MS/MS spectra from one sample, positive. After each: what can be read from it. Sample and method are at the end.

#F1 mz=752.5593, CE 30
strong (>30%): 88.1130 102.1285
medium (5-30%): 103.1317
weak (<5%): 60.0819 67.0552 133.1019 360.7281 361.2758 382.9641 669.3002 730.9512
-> Tentatively the lipid PE O-38:5 (C43H78NO7P, [M+H]+). Confidence 0.64. The spectrum may be mixed. RT = 199 s.
Peaks: 102.1285 = C6H16N+; 88.1130 = C5H14N+

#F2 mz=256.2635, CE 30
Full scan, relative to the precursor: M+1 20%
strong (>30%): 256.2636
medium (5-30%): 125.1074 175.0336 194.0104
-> Tentative composition C16H34NO+. RT = 197 s

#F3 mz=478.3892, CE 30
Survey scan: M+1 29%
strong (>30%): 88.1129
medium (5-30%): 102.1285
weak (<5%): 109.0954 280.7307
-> Tentative composition C29H52NO4+. Confidence 0.89. RT = 194 s.
Peaks: 102.1285 = C6H16N+; 88.1129 = C5H14N+

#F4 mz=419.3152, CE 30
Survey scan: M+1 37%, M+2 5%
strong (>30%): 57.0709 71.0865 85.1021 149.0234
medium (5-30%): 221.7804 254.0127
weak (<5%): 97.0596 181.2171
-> No formula scored well. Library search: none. RT = 186 s

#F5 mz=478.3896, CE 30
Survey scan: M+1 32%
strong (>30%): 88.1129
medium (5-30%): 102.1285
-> Tentative composition C29H52NO4+. Likely class: Steroids and steroid derivatives. Confidence 0.87. RT = 204 s.
Peaks: 102.1285 = C6H16N+; 88.1129 = C5H14N+

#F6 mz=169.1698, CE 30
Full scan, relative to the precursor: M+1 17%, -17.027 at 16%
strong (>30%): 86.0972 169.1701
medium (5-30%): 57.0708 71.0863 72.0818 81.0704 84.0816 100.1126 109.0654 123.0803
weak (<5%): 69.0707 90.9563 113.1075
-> C10H21N2+; most likely C10H20N2 as [M+H]+. No structure assigned. Confidence 0.73. RT = 184 s.
Peaks: 169.1701 = precursor; 113.1075 = C6H13N2+ (C4H8 lost); 100.1126 = C6H14N+ (C4H7N lost); 86.0972 = C5H12N+ (C5H9N lost); 84.0816 = C5H10N+ (C5H11N lost); 81.0704 = C6H9+ (C4H12N2 lost); 72.0818 = C4H10N+ (C6H11N lost); 71.0863 = C5H11+ (C5H10N2 lost); 69.0707 = C5H9+ (C5H12N2 lost); 57.0708 = C4H9+ (C6H12N2 lost)

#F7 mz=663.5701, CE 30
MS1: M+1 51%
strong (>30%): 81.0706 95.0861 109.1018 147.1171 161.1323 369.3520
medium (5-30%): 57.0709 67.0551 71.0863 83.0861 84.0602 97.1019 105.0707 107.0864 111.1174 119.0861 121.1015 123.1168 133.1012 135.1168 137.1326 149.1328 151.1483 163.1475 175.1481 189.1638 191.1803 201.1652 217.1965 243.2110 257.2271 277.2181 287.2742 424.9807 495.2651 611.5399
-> Ion formula C45H75O3+; adduct and structure open. Likely class: Steroids and steroid derivatives. Confidence 0.97. RT = 190 s.
Peaks: 287.2742 = C21H35+; 277.2181 = C18H29O2+; 257.2271 = C19H29+; 217.1965 = C16H25+; 201.1652 = C15H21+; 191.1803 = C14H23+; 151.1483 = C11H19+; 149.1328 = C11H17+; 147.1171 = C11H15+; 137.1326 = C10H17+; 135.1168 = C10H15+; 133.1012 = C10H13+; 123.1168 = C9H15+; 121.1015 = C9H13+; 119.0861 = C9H11+; 111.1174 = C8H15+; 109.1018 = C8H13+; 107.0864 = C8H11+; 105.0707 = C8H9+; 97.1019 = C7H13+; 95.0861 = C7H11+; 83.0861 = C6H11+; 81.0706 = C6H9+; 71.0863 = C5H11+; 67.0551 = C5H7+; 57.0709 = C4H9+

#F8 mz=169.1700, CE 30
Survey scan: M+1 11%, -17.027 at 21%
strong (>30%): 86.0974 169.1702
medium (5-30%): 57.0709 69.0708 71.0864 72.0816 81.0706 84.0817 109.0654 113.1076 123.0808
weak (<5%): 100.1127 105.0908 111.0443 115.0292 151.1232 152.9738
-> C10H21N2+; most likely C10H20N2 as [M+H]+. No structure assigned. Confidence 0.73. RT = 197 s.
Peaks: 169.1702 = precursor; 113.1076 = C6H13N2+ (C4H8 lost); 100.1127 = C6H14N+ (C4H7N lost); 86.0974 = C5H12N+ (C5H9N lost); 84.0817 = C5H10N+ (C5H11N lost); 81.0706 = C6H9+ (C4H12N2 lost); 72.0816 = C4H10N+ (C6H11N lost); 71.0864 = C5H11+ (C5H10N2 lost); 69.0708 = C5H9+ (C5H12N2 lost); 57.0709 = C4H9+ (C6H12N2 lost)

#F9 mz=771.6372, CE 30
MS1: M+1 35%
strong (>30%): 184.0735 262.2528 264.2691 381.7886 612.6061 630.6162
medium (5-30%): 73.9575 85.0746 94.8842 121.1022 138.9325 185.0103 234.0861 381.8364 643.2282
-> Tentative composition C44H88N2O6P+. RT = 187 s

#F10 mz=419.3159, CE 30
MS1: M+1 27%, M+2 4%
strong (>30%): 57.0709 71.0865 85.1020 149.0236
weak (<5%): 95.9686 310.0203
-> Ranked ion formulas (unconfirmed): C26H43O4+ (71% of fragment height). If right, neutral C26H42O4, [M+H]+. Assuming C26H43O4+: assigned ions: 149.0236 C8H5O3+, 85.1020 C6H13+, 71.0865 C5H11+, 57.0709 C4H9+. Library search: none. RT = 205 s

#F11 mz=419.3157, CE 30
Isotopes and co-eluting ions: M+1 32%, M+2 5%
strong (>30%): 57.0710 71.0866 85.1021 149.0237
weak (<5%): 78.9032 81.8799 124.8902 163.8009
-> Ranked ion formulas (unconfirmed): C26H43O4+ (65% of fragment height). If right, neutral C26H42O4, [M+H]+. Assuming C26H43O4+: main product ions: 149.0237 C8H5O3+, 85.1021 C6H13+, 71.0866 C5H11+, 57.0710 C4H9+. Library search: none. RT = 196 s

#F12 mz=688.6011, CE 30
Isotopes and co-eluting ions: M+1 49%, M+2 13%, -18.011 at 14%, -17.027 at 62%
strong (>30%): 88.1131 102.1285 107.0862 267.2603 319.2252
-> Tentative composition C42H83KNO3+. This ion alone may not settle the call. Confidence 0.59. RT = 199 s.
Peaks: 107.0862 = C8H11+; 102.1285 = C6H16N+; 88.1131 = C5H14N+

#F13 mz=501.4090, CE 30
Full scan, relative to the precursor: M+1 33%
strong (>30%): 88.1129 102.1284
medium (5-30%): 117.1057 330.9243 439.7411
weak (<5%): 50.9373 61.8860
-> Ranked ion formulas (unconfirmed): C28H57N2O3S+ (63% of fragment height). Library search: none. RT = 205 s

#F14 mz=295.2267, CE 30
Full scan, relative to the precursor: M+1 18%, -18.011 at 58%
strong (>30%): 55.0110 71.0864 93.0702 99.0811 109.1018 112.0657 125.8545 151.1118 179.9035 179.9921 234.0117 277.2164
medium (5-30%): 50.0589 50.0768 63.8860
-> Tentative composition C18H31O3+. RT = 191 s

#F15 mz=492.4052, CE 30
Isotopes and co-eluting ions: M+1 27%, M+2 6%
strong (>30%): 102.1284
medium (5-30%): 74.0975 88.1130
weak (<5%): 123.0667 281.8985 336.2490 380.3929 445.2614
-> Tentative composition C30H54NO4+. Confidence 0.80. RT = 198 s

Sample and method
Species: Homo sapiens
MS platform: Thermo Q Exactive Orbitrap
Study design: Untargeted lipidomics of whole blood from patients with maple syrup urine disease (MSUD), MSUD patients after liver transplantation, and healthy controls. The study asks how blood lipid profiles differ between these groups.
Clinical group: healthy control
Extract: methanol
Material: whole blood
Method: reversed-phase C18, positive mode
This injection: disease state: Healthy control
Project: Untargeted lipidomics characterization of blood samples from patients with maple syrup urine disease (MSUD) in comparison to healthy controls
